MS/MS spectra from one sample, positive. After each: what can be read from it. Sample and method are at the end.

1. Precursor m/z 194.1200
58.0656 : 18 (C3H8N+);
89.0597 : 9;
98.0512 : 15;
107.0490 : 3 (C7H7O+ loss of C4H9NO);
126.0824 : 6;
133.0647 : 1;
133.0859 : 2;
135.0440 : 61 (C8H7O2+ loss of C3H9N);
136.0474 : 2;
142.9784 : 1;
154.0499 : 1;
170.9732 : 1;
182.0646 : 1;
194.1176 : 100 (C11H16NO2+ (precursor))
Interpretation: Ion C11H16NO2+, likely [M+H]+ of C11H15NO2; structure open. RT 184 s.
Ranked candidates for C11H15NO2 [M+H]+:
Butyl 4-aminobenzoate, CCCCOC(=O)c1ccc(N)cc1, p=20%
pentyl pyridine-4-carboxylate, CCCCCOC(=O)c1ccncc1, p=4%
other, p=76%

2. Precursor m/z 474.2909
70.0654 : 20;
72.0810 : 26;
84.0809 : 9;
86.0965 : 34;
87.0441 : 100 (C4H7O2+);
89.0597 : 32 (C4H9O2+);
102.0548 : 4;
110.0712 : 4;
120.0809 : 8;
129.1025 : 10;
132.1020 : 4;
133.0858 : 16 (C6H13O3+);
177.1128 : 6 (C8H17O4+);
185.1649 : 10;
213.1599 : 6;
215.1391 : 4;
243.1337 : 11;
244.1364 : 4
Interpretation: Tentative composition C20H44NO11+. This scan alone may not settle the call. RT 186 s.

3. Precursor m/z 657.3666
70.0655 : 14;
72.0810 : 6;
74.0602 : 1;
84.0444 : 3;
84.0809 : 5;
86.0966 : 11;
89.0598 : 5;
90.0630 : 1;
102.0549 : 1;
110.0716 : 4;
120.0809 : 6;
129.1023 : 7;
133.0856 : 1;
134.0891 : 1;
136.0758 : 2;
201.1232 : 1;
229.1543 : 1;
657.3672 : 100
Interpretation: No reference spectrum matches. Formula: undetermined. Fragments with one fitting formula: 136.0758 C8H10NO+, 129.1023 C6H13N2O+, 120.0809 C8H10N+, 102.0549 C4H8NO2+, 89.0598 C4H9O2+, 86.0966 C5H12N+, 84.0809 C5H10N+, 84.0444 C4H6NO+, 74.0602 C3H8NO+, 72.0810 C4H10N+, 70.0655 C4H8N+. Commonly read as 120.0809 (phenylalanine immonium), 89.0598 (polyethylene glycol unit), 86.0966 (leucine or isoleucine immonium), though other structures fit. RT 188 s.

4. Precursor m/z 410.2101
56.0499 : 17 (C3H6N+);
61.0110 : 6 (C2H5S+);
70.0654 : 4;
86.0965 : 10 (C5H12N+);
104.0528 : 61 (C4H10NS+);
105.0697 : 5 (C8H9+);
120.0807 : 86 (C8H10N+);
121.0840 : 3;
130.0651 : 10 (C9H8N+);
132.0807 : 17 (C9H10N+);
132.1018 : 5 (C6H14NO2+);
158.0963 : 5 (C11H12N+);
206.0998 : 45 (C12H16NS+);
207.1030 : 3;
251.1211 : 100 (C13H19N2OS+);
252.1242 : 7;
279.1162 : 21 (C14H19N2O2S+);
279.1693 : 22 (C15H23N2O3+)
Interpretation: [M+H]+ of C20H31N3O4S; a weak lead is Met-Phe-Leu, CSCCC(N)C(=O)NC(Cc1ccccc1)C(=O)NC(CC(C)C)C(=O)O or something close to it. Class: Polypeptides. RT 197 s.
Ranked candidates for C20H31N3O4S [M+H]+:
Met-Phe-Leu, CSCCC(N)C(=O)NC(Cc1ccccc1)C(=O)NC(CC(C)C)C(=O)O, p=54%
Met-Phe-Ile, CCC(C)C(NC(=O)C(Cc1ccccc1)NC(=O)C(N)CCSC)C(=O)O, p=6%
other, p=40%

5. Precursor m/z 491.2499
70.0654 : 100 (C4H8N+);
72.0810 : 22 (C4H10N+);
74.0602 : 4;
84.0444 : 12 (C4H6NO+);
84.0809 : 34 (C5H10N+);
86.0965 : 86 (C5H12N+);
87.0441 : 10 (C4H7O2+);
89.0597 : 25;
110.0712 : 22 (C5H8N3+);
120.0808 : 30 (C8H10N+);
129.1021 : 44 (C6H13N2O+);
133.0859 : 12;
136.0756 : 11 (C8H10NO+);
159.0918 : 4;
201.1238 : 13 (C9H17N2O3+);
229.1546 : 7 (C11H21N2O3+);
263.1391 : 53 (C14H19N2O3+);
297.1239 : 8 (C17H17N2O3+)
Interpretation: Ion C24H35N4O7+, likely [M+H]+ of C24H34N4O7; structure open. RT 198 s.
Ranked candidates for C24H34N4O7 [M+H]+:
CCC(C)C(NC(=O)C(N)CC(=O)O)C(=O)N1CCCC1C(=O)NC(Cc1ccccc1)C(=O)O, p=7%
CC(C)CC(N)C(=O)NC(CC(=O)O)C(=O)N1CCCC1C(=O)NC(Cc1ccccc1)C(=O)O (in silico), p=3%
other, p=90%

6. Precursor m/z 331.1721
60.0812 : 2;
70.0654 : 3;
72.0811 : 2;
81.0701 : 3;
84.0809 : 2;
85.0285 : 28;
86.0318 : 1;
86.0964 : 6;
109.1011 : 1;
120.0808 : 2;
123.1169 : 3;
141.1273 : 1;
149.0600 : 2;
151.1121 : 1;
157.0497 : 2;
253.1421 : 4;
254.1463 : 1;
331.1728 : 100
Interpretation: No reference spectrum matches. Formula: undetermined. Fragments with one fitting formula: 123.1169 C9H15+, 120.0808 C8H10N+, 86.0964 C5H12N+, 85.0285 C4H5O2+, 84.0809 C5H10N+, 81.0701 C6H9+, 72.0811 C4H10N+, 70.0654 C4H8N+, 60.0812 C3H10N+. Commonly read as 86.0964 (leucine or isoleucine immonium), 85.0285 (the acylcarnitine marker), though other structures fit. RT 199 s.

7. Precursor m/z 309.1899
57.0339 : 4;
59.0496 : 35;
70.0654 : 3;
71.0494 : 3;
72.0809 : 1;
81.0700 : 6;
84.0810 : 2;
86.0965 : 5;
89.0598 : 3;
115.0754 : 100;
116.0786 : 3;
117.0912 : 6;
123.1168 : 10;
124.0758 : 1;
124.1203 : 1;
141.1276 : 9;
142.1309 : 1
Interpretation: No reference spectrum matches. Ranked ion formulas (unconfirmed): C14H29O7+ 0.39. Fragments with one fitting formula: 141.1276 C9H17O+, 123.1168 C9H15+, 117.0912 C6H13O2+, 115.0754 C6H11O2+, 86.0965 C5H12N+, 81.0700 C6H9+, 59.0496 C3H7O+. RT 199 s.

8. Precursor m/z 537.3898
70.0654 : 34 (C4H8N+);
84.0809 : 100 (C5H10N+);
86.0966 : 31 (C5H12N+);
89.0597 : 61;
100.0216 : 31;
110.0714 : 34;
120.0810 : 20 (C8H10N+);
129.1022 : 65 (C6H13N2O+);
130.0863 : 43 (C6H12NO2+);
133.0857 : 21;
146.0538 : 12;
147.1127 : 29 (C6H15N2O2+);
203.0482 : 20;
337.2513 : 19;
483.3592 : 27 (C30H47N2O3+ loss of 3 H2O);
501.3676 : 18 (C30H49N2O4+ loss of 2 H2O);
519.3755 : 15;
537.3906 : 74 (C30H53N2O6+ (precursor))
Interpretation: [M+H]+ of C30H52N2O6; probably Lys-CA, CC(CCC(=O)NC(CCCCN)C(=O)O)C1CCC2C3C(O)CC4CC(O)CCC4(C)C3CC(O)C12C or a near isomer. Class: Steroids and steroid derivatives. RT 210 s.
Ranked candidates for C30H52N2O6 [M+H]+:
Lys-CA, CC(CCC(=O)NC(CCCCN)C(=O)O)C1CCC2C3C(O)CC4CC(O)CCC4(C)C3CC(O)C12C, p=10%
other, p=90%

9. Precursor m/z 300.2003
84.0445 : 11;
89.0597 : 100 (C4H9O2+);
107.0703 : 3;
110.0714 : 4;
122.0599 : 5;
130.0498 : 3;
133.0859 : 51 (C6H13O3+);
177.1120 : 14;
180.1018 : 19;
195.1231 : 3;
226.0736 : 7;
229.0977 : 5;
239.1482 : 3;
240.0899 : 3;
241.0969 : 26;
255.1124 : 8;
283.1075 : 21;
283.1745 : 41 (C12H27O7+ loss of NH3)
Interpretation: [M+NH4]+ of C12H26O7; probably Hexaethylene glycol, OCCOCCOCCOCCOCCOCCO or a near isomer. Class: Organooxygen compounds. RT 212 s.
Ranked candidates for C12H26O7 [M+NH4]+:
Hexaethylene glycol, OCCOCCOCCOCCOCCOCCO, p=45%
other, p=55%

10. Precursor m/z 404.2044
70.0654 : 4 (C4H8N+);
72.0811 : 4 (C4H10N+);
84.0445 : 1;
84.0810 : 4 (C5H10N+);
86.0965 : 8 (C5H12N+);
89.0599 : 1;
104.0532 : 1;
104.0704 : 1;
105.0699 : 1;
110.0712 : 3;
120.0806 : 3 (C8H10N+);
129.1018 : 3;
147.1169 : 1;
162.1123 : 3 (C7H16NO3+);
173.1288 : 2;
344.1833 : 50 (C18H27NNaO4+ loss of C2H4O2);
345.1871 : 4;
404.2043 : 100 (C20H31NNaO6+ (precursor))
Interpretation: Ion C20H31NNaO6+, likely [M+Na]+ of C20H31NO6; structure open. RT 214 s.

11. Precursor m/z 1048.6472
73.0287 : 3;
73.0651 : 4 (C4H9O+);
87.0441 : 27 (C4H7O2+);
89.0598 : 100 (C4H9O2+);
90.0630 : 2;
107.0703 : 3;
113.0596 : 2;
115.0753 : 1;
117.0909 : 3;
131.0703 : 7 (C6H11O3+);
133.0859 : 52 (C6H13O3+);
134.0892 : 1;
175.0965 : 3;
177.1123 : 12 (C8H17O4+);
221.1384 : 1;
447.3472 : 4;
448.3496 : 1
Interpretation: Tentatively OCCOCCOCCOCCOCCOCCOCCOCCOCCOCCOCCOCCOCCOCCOCCOCCOCCOCCOCCOCCOCCOCCOCCO (C46H94O24, [M+NH4]+). RT 219 s.
Ranked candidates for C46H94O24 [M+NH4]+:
OCCOCCOCCOCCOCCOCCOCCOCCOCCOCCOCCOCCOCCOCCOCCOCCOCCOCCOCCOCCOCCOCCOCCO, p=67%
other, p=33%

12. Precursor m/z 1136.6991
59.0496 : 1;
71.0494 : 1;
73.0287 : 3;
73.0651 : 4 (C4H9O+);
87.0441 : 31 (C4H7O2+);
89.0597 : 100 (C4H9O2+);
90.0630 : 1;
107.0703 : 2;
113.0596 : 3;
115.0752 : 1;
117.0910 : 4;
131.0703 : 6 (C6H11O3+);
133.0859 : 50 (C6H13O3+);
134.0893 : 1;
175.0965 : 3;
177.1122 : 10 (C8H17O4+);
221.1383 : 1;
447.3473 : 3
Interpretation: Tentatively OCCOCCOCCOCCOCCOCCOCCOCCOCCOCCOCCOCCOCCOCCOCCOCCOCCOCCOCCOCCOCCOCCOCCOCCOCCO (C50H102O26, [M+NH4]+). RT 223 s.
Ranked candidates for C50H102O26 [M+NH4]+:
OCCOCCOCCOCCOCCOCCOCCOCCOCCOCCOCCOCCOCCOCCOCCOCCOCCOCCOCCOCCOCCOCCOCCOCCOCCO, p=67%
other, p=33%

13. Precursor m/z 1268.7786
71.0494 : 1;
73.0286 : 4;
73.0650 : 4 (C4H9O+);
87.0441 : 33 (C4H7O2+);
89.0597 : 100 (C4H9O2+);
90.0630 : 1;
107.0703 : 3;
113.0597 : 3;
115.0751 : 1;
117.0910 : 4;
131.0703 : 6 (C6H11O3+);
133.0859 : 50 (C6H13O3+);
134.0894 : 1;
159.1015 : 1;
175.0965 : 4;
177.1121 : 11 (C8H17O4+);
221.1385 : 1;
447.3465 : 4
Interpretation: Tentatively OCCOCCOCCOCCOCCOCCOCCOCCOCCOCCOCCOCCOCCOCCOCCOCCOCCOCCOCCOCCOCCOCCOCCOCCOCCOCCOCCOCCO (C56H114O29, [M+NH4]+). RT 230 s.
Ranked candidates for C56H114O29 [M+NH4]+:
OCCOCCOCCOCCOCCOCCOCCOCCOCCOCCOCCOCCOCCOCCOCCOCCOCCOCCOCCOCCOCCOCCOCCOCCOCCOCCOCCOCCO, p=51%
other, p=49%

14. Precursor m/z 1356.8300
71.0494 : 2;
73.0287 : 4;
73.0650 : 4 (C4H9O+);
87.0441 : 35 (C4H7O2+);
89.0597 : 100 (C4H9O2+);
90.0630 : 1;
107.0702 : 3;
113.0597 : 4;
115.0755 : 2;
117.0910 : 4 (C6H13O2+);
131.0704 : 7 (C6H11O3+);
133.0860 : 50 (C6H13O3+);
134.0893 : 1;
159.1014 : 1;
175.0966 : 4;
177.1122 : 11 (C8H17O4+);
447.3473 : 4 (C28H47O4+);
448.3504 : 1
Interpretation: Tentative composition C60H126NO31+. RT 234 s.
Ranked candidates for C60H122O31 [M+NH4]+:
OCCOCCOCCOCCOCCOCCOCCOCCOCCOCCOCCOCCOCCOCCOCCOCCOCCOCCOCCOCCOCCOCCOCCOCCOCCOCCOCCOCCOCCOCCO, p=44%
other, p=56%

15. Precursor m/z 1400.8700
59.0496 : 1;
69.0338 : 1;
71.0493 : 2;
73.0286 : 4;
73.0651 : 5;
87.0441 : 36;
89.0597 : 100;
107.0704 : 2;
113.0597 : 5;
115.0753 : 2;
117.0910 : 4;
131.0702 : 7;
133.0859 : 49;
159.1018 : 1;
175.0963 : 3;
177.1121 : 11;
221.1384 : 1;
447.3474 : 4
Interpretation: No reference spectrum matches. Formula: undetermined. Fragments with one fitting formula: 133.0859 C6H13O3+, 131.0702 C6H11O3+, 89.0597 C4H9O2+, 87.0441 C4H7O2+. Commonly read as 133.0859 (polyethylene glycol unit), 89.0597 (polyethylene glycol unit), though other structures fit. RT 236 s.

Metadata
Organism or sample type: Homo sapiens
Instrument: Q Exactive
Preparation in this study: Stool (about 30 mg) extracted; C18 reversed-phase LC-MS/MS, positive mode, Q Exactive; 5 µL injection.
Material: feces
Method: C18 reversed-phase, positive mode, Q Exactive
Clinical group: inflammatory bowel disease
Title: SEED - Hyperbaric
